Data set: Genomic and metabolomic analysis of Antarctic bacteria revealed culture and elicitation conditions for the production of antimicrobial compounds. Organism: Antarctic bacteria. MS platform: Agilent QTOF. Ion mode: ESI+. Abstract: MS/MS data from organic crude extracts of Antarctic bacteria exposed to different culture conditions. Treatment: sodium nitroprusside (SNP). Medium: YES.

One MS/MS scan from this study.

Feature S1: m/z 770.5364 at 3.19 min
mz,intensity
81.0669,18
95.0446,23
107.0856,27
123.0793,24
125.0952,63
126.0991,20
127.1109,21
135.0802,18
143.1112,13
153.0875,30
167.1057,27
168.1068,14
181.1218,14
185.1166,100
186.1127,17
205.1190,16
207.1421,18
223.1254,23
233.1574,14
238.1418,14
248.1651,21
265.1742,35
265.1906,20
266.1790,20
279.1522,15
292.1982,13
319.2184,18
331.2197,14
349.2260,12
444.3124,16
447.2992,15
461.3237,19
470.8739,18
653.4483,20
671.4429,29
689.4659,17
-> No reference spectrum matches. No formula scored well. Small ions: 107.0856 C8H11+.
